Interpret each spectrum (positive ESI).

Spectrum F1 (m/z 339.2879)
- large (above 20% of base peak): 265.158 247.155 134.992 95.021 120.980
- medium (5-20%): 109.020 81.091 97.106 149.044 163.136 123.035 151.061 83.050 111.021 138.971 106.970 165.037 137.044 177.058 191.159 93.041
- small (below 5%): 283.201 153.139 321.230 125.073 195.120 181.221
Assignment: Ion formula C21H39O3+; adduct and structure open. A better scan would help confirm this. Much of the strong signal is not assigned to this ion. Observed at 23.3 min.

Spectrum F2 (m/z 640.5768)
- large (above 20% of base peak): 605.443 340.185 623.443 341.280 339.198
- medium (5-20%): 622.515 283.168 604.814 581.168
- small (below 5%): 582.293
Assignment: Ion formula probably C39H76NO5+. What was isolated is the M+2 isotope of that ion. Observed at 23.4 min.

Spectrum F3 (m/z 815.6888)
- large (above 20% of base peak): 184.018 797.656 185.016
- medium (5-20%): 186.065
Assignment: Ion formula probably C47H94N2O6P+. What was isolated is the M+2 isotope of that ion. Observed at 23.4 min.

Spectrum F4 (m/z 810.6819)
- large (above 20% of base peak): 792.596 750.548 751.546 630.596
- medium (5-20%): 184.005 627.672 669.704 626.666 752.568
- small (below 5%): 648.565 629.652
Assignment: Ion formula C48H92NO8+; adduct and structure open. A better scan would help confirm this. Much of the strong signal is not assigned to this ion. Observed at 23.5 min.

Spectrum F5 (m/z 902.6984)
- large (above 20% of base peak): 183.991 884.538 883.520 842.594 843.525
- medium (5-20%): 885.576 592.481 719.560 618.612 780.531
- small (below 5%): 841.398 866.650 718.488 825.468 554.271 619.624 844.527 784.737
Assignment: Ion formula probably C54H97NO7P+. A better scan would help confirm this. Much of the strong signal is not assigned to this ion. Observed at 23.6 min.

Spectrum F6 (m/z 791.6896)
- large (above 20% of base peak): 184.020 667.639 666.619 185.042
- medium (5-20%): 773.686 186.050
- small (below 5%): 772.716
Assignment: Ion formula probably C45H94N2O6P+. What was isolated is the M+2 isotope of that ion. Observed at 23.6 min.

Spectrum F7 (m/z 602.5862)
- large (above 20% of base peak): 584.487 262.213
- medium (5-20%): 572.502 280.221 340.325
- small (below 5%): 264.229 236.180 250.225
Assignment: Ion formula C40H76NO2+; adduct and structure open. A better scan would help confirm this. Much of the strong signal is not assigned to this ion. Observed at 23.6 min.

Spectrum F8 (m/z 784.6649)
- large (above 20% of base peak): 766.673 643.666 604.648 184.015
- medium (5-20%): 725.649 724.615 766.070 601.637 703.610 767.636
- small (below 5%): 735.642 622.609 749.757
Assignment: Ion formula probably C46H90NO8+. Observed at 23.6 min.

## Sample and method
Source: Homo sapiens
MS platform: LTQ Velos ETD
Run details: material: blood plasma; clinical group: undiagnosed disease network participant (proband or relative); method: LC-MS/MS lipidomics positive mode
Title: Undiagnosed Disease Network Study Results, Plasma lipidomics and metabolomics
